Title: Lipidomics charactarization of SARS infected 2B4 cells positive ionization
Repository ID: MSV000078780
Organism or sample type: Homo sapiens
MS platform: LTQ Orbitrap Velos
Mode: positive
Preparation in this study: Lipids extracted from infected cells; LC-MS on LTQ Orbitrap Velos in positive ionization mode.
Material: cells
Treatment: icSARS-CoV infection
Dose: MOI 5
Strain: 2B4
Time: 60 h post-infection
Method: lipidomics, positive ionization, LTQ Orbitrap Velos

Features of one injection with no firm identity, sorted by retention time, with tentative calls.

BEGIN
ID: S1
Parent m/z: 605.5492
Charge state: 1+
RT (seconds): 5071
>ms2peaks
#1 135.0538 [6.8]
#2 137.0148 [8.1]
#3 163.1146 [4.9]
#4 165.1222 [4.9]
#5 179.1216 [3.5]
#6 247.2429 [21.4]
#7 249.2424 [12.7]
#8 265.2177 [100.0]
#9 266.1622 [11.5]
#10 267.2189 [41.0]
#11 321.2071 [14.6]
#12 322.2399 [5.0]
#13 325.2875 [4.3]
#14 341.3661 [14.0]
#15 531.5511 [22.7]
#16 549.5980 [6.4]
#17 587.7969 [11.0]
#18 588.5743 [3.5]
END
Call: Ion formula probably C39H73O4+.

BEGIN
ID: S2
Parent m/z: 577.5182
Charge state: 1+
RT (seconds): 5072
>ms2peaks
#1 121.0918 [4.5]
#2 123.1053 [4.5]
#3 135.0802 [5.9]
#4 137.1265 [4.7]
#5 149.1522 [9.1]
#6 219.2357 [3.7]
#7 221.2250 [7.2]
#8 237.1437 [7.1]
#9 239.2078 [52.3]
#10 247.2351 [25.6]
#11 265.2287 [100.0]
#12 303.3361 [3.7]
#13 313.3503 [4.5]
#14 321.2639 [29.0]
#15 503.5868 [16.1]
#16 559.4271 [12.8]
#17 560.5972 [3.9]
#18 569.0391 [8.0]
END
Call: The ion is C37H69O4+. This scan alone may not settle the call. Much of the strong signal is not assigned to this ion.

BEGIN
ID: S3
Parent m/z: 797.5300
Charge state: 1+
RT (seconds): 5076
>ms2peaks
#1 184.1078 [4.0]
#2 339.3349 [5.1]
#3 441.2614 [8.2] (C20H42O8P+)
#4 459.2728 [100.0]
#5 460.2375 [9.1]
#6 523.4039 [4.6]
#7 524.4757 [7.3]
#8 538.6246 [5.3]
#9 551.6694 [3.5]
#10 552.5641 [4.3]
#11 656.6530 [2.2]
#12 663.5803 [17.6]
#13 737.6697 [2.7]
#14 738.6779 [6.3]
#15 739.7253 [2.7]
#16 779.6396 [24.7]
#17 780.5647 [5.0]
END
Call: C42H79NaO10P+; most likely C42H79O10P as [M+Na]+. No structure assigned. Class: Glycerophospholipids. This scan alone may not settle the call.

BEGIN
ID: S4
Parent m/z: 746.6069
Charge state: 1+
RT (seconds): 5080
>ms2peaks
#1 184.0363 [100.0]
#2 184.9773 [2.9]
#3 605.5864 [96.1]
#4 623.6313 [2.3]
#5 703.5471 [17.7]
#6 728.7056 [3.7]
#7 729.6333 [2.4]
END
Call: Formula candidates: C42H85NO7P+, score 0.21.

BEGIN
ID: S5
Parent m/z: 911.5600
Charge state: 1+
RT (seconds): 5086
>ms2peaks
#1 283.0496 [32.4]
#2 284.0868 [3.4]
#3 286.9867 [2.2]
#4 627.4259 [2.7]
#5 629.6496 [20.9]
#6 649.6547 [5.6]
#7 650.6158 [10.3]
#8 651.6027 [100.0] (C43H80NaO2+)
#9 669.6323 [3.4]
#10 893.6824 [2.2]
END
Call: A weak lead: PI 38:3, C47H85O13P, [M+Na]+. This scan alone may not settle the call.

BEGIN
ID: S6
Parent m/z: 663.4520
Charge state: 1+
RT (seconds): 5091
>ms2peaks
#1 95.0860 [2.4]
#2 383.1383 [10.4]
#3 439.2025 [54.2] (C26H32O4P+)
#4 495.2645 [100.0] (C30H40O4P+)
#5 551.3262 [19.7] (C34H48O4P+)
#6 575.3740 [2.4]
END
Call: Likely Tris(2,4-di-tert-butylphenyl)phosphate, CC(C)(C)c1ccc(OP(=O)(Oc2ccc(C(C)(C)C)cc2C(C)(C)C)Oc2ccc(C(C)(C)C)cc2C(C)(C)C)c(C(C)(C)C)c1 or a close isomer (C42H63O4P, [M+H]+). Class: Organic phosphoric acids and derivatives.
Candidates for C42H63O4P [M+H]+, with the chance of each: 43% Tris(2,4-di-tert-butylphenyl)phosphate, CC(C)(C)c1ccc(OP(=O)(Oc2ccc(C(C)(C)C)cc2C(C)(C)C)Oc2ccc(C(C)(C)C)cc2C(C)(C)C)c(C(C)(C)C)c1; 3% tris(3,5-ditert-butylphenyl) phosphate, CC(C)(C)c1cc(OP(=O)(Oc2cc(C(C)(C)C)cc(C(C)(C)C)c2)Oc2cc(C(C)(C)C)cc(C(C)(C)C)c2)cc(C(C)(C)C)c1; 54% other

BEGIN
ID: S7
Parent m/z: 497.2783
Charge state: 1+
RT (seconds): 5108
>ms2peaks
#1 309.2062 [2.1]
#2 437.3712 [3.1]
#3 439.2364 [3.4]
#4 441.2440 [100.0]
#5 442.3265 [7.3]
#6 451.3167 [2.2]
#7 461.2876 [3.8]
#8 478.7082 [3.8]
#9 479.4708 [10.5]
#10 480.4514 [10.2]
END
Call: The ion is C28H43NaO4P+. Another ion of the same compound would help confirm this. Much of the strong signal is not assigned to this ion.

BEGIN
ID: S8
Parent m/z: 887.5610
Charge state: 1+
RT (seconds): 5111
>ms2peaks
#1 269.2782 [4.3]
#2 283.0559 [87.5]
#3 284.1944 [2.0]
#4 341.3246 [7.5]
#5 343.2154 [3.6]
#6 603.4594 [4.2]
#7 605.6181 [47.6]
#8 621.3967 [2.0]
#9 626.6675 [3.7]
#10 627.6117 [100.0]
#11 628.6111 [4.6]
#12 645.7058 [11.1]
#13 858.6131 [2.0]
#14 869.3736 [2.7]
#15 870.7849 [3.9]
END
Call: Ion formula probably C47H84O13P+. This scan alone may not settle the call.

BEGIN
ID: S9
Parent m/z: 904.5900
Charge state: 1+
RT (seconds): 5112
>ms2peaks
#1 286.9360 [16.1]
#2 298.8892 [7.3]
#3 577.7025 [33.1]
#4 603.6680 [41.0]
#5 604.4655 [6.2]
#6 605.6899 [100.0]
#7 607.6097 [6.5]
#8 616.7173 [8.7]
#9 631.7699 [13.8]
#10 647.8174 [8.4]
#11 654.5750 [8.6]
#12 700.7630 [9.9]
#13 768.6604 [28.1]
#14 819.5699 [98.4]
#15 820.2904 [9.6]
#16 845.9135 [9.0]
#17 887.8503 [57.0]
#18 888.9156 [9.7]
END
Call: Ion formula probably C47H87NO13P+. Much of the strong signal is not assigned to this ion.

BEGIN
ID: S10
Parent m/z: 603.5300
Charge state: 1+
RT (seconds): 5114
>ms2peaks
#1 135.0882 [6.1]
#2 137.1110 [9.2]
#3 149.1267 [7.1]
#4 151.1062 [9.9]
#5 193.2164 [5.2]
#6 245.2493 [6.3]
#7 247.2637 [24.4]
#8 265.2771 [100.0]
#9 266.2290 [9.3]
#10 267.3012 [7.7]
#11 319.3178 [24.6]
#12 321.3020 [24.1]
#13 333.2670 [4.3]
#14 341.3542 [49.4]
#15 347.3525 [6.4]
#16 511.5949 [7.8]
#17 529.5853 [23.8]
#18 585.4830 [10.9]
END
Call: The ion is C39H71O4+. This scan alone may not settle the call. Much of the strong signal is not assigned to this ion.

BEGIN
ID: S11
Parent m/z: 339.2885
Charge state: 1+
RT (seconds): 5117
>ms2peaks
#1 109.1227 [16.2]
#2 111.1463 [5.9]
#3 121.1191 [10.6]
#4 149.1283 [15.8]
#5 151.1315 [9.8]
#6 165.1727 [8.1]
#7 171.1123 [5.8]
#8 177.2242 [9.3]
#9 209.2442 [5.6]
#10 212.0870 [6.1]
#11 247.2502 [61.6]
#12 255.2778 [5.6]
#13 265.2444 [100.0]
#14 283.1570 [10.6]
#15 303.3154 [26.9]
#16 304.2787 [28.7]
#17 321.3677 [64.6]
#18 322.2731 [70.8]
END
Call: The ion is C21H39O3+. This scan alone may not settle the call. Much of the strong signal is not assigned to this ion.

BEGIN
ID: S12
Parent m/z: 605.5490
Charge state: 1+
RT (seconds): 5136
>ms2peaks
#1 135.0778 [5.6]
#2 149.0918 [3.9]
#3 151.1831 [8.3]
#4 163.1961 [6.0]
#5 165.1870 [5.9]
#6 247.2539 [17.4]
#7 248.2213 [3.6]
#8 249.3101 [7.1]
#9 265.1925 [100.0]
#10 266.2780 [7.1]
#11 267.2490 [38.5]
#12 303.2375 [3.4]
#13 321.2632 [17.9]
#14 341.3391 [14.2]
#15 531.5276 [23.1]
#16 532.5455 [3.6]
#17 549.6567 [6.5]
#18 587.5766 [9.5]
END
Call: The ion is C39H73O4+. This scan alone may not settle the call.

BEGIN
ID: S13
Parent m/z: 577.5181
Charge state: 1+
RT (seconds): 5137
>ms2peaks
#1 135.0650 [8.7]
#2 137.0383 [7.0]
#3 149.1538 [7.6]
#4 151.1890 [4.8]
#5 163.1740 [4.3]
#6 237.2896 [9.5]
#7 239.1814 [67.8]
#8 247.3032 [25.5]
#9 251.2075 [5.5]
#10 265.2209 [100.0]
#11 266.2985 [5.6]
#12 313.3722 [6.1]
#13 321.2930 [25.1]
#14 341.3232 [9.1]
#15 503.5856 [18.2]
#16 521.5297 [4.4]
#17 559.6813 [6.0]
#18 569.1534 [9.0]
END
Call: The ion is C37H69O4+. This scan alone may not settle the call.

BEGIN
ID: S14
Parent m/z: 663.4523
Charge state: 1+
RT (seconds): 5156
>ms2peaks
#1 95.0858 [3.1]
#2 267.1174 [2.2]
#3 383.1389 [11.6] (C22H24O4P+)
#4 439.2026 [50.7] (C26H32O4P+)
#5 461.8532 [2.0]
#6 465.7972 [2.1]
#7 495.2646 [100.0] (C30H40O4P+)
#8 551.3273 [16.0] (C34H48O4P+)
END
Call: Likely Tris(2,4-di-tert-butylphenyl)phosphate, CC(C)(C)c1ccc(OP(=O)(Oc2ccc(C(C)(C)C)cc2C(C)(C)C)Oc2ccc(C(C)(C)C)cc2C(C)(C)C)c(C(C)(C)C)c1 or a close isomer (C42H63O4P, [M+H]+). Class: Organic phosphoric acids and derivatives.
Candidates for C42H63O4P [M+H]+, with the chance of each: 43% Tris(2,4-di-tert-butylphenyl)phosphate, CC(C)(C)c1ccc(OP(=O)(Oc2ccc(C(C)(C)C)cc2C(C)(C)C)Oc2ccc(C(C)(C)C)cc2C(C)(C)C)c(C(C)(C)C)c1; 3% tris(3,5-ditert-butylphenyl) phosphate, CC(C)(C)c1cc(OP(=O)(Oc2cc(C(C)(C)C)cc(C(C)(C)C)c2)Oc2cc(C(C)(C)C)cc(C(C)(C)C)c2)cc(C(C)(C)C)c1; 54% other

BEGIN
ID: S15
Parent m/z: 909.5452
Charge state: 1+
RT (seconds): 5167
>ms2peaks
#1 283.0385 [15.6]
#2 286.9963 [6.5]
#3 625.3991 [2.6]
#4 627.5731 [10.7] (C42H75O3+)
#5 649.5213 [100.0] (C43H69O4+)
#6 667.6276 [3.6]
END
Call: C49H82O13P+; most likely C49H81O13P as [M+H]+. No structure assigned. Class: Glycerophospholipids.

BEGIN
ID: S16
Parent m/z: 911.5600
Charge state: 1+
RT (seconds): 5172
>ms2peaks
#1 282.9604 [28.9] (C8H5NaO8P+)
#2 286.9662 [2.2]
#3 627.5281 [3.7]
#4 629.6373 [12.5]
#5 649.6335 [6.3]
#6 650.6345 [7.0]
#7 651.5416 [100.0]
#8 652.3668 [3.3]
#9 669.6312 [5.2]
END
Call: Likely the lipid PI 38:3 (C47H85O13P, [M+Na]+). This scan alone may not settle the call.

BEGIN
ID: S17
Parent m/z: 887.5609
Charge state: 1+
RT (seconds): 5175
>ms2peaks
#1 282.9702 [88.5] (C3H8O13P+)
#2 284.0856 [3.1]
#3 341.3391 [2.8]
#4 601.7386 [2.0]
#5 603.3621 [4.4]
#6 605.6267 [36.6]
#7 619.0802 [3.0]
#8 623.3961 [3.9]
#9 627.5689 [100.0] (C42H75O3+)
#10 630.6550 [2.6]
#11 645.6240 [7.9]
#12 756.5784 [2.4]
#13 869.4948 [4.1]
#14 870.6031 [3.9]
END
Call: Likely the lipid PI 38:4 (C47H83O13P, [M+H]+). This scan alone may not settle the call.

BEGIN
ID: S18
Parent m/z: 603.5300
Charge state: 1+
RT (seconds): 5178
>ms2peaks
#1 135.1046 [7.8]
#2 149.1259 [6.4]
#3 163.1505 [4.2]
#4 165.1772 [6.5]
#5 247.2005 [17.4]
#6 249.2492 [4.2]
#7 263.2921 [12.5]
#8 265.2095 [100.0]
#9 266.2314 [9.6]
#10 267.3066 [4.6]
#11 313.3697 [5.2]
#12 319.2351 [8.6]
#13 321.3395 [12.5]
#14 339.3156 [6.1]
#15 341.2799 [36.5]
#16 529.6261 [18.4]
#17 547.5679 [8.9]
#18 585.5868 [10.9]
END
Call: Ion formula probably C39H71O4+. This scan alone may not settle the call. Much of the strong signal is not assigned to this ion.

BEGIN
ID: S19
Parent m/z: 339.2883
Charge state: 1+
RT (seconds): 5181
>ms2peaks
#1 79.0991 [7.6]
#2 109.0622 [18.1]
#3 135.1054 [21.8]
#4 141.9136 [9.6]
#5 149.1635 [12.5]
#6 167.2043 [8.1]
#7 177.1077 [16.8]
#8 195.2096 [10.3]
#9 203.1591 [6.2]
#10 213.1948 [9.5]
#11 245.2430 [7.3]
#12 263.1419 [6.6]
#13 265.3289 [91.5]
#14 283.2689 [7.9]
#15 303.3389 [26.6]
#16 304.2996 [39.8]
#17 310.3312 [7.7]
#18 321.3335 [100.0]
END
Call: The ion is C21H39O3+. This scan alone may not settle the call. Much of the strong signal is not assigned to this ion.

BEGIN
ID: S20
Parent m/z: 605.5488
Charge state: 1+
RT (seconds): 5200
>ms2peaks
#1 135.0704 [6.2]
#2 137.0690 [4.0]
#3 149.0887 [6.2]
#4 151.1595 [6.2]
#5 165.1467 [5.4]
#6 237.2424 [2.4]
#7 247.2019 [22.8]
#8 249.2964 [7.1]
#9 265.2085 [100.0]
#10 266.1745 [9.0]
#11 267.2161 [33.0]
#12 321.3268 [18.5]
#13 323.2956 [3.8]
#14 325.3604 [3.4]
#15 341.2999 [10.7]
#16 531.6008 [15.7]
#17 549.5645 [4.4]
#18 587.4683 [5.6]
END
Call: Ion formula probably C39H73O4+. Much of the strong signal is not assigned to this ion.

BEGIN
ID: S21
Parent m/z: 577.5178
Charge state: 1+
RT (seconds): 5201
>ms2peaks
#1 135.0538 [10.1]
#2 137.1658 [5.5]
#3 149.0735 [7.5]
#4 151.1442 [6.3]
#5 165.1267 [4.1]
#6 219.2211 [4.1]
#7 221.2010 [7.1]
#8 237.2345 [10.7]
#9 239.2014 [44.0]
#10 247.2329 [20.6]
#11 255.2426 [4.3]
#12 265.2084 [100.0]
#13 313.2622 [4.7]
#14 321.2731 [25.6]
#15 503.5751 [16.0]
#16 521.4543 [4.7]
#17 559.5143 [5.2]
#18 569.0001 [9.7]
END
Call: Ion formula probably C37H69O4+.

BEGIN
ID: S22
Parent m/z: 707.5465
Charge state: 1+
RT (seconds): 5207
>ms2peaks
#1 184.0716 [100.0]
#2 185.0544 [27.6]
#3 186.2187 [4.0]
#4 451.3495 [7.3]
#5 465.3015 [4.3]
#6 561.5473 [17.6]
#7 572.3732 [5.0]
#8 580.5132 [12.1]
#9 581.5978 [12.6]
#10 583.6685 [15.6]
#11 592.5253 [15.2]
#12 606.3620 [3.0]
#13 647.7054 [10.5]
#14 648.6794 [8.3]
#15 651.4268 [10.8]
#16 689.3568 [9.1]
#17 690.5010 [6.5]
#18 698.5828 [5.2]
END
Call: Ion formula probably C41H76N2O5P+.

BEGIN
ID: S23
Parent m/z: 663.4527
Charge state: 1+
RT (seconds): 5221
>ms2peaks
#1 142.8460 [2.3]
#2 142.8532 [2.6]
#3 156.9617 [2.2]
#4 160.9667 [2.2]
#5 196.9572 [2.4]
#6 303.1676 [2.5]
#7 310.7654 [2.6]
#8 311.9917 [2.3]
#9 361.1015 [2.3]
#10 406.0817 [2.3]
#11 439.2031 [16.8] (C26H32O4P+)
#12 484.8594 [2.7]
#13 495.2646 [100.0] (C30H40O4P+)
#14 551.3278 [50.6] (C34H48O4P+)
#15 607.3898 [12.4] (C38H56O4P+ (C4H8 lost))
#16 623.5093 [2.6]
END
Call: Likely Tris(2,4-di-tert-butylphenyl)phosphate, CC(C)(C)c1ccc(OP(=O)(Oc2ccc(C(C)(C)C)cc2C(C)(C)C)Oc2ccc(C(C)(C)C)cc2C(C)(C)C)c(C(C)(C)C)c1 or a close isomer (C42H63O4P, [M+H]+). Class: Organic phosphoric acids and derivatives.
Candidates for C42H63O4P [M+H]+, with the chance of each: 43% Tris(2,4-di-tert-butylphenyl)phosphate, CC(C)(C)c1ccc(OP(=O)(Oc2ccc(C(C)(C)C)cc2C(C)(C)C)Oc2ccc(C(C)(C)C)cc2C(C)(C)C)c(C(C)(C)C)c1; 4% tris(3,5-ditert-butylphenyl) phosphate, CC(C)(C)c1cc(OP(=O)(Oc2cc(C(C)(C)C)cc(C(C)(C)C)c2)Oc2cc(C(C)(C)C)cc(C(C)(C)C)c2)cc(C(C)(C)C)c1; 53% other

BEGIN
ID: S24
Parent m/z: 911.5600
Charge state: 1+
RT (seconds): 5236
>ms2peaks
#1 283.0325 [33.8]
#2 284.1191 [3.9]
#3 287.0998 [3.3]
#4 627.4792 [3.6]
#5 629.7058 [20.9]
#6 649.7082 [6.1]
#7 650.6158 [11.9]
#8 651.6002 [100.0]
#9 669.5823 [4.7] (C44H77O4+)
END
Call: A weak lead: PI 38:3, C47H85O13P, [M+Na]+. This scan alone may not settle the call.

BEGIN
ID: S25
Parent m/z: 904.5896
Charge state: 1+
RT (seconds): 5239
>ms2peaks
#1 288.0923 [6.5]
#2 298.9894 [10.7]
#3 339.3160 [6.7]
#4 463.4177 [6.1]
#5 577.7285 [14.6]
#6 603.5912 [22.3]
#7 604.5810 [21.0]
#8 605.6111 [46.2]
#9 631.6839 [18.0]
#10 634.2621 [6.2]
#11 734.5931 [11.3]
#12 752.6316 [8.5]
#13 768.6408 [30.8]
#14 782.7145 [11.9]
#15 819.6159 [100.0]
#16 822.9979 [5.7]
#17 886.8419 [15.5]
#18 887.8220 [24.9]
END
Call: Ion formula probably C47H87NO13P+.
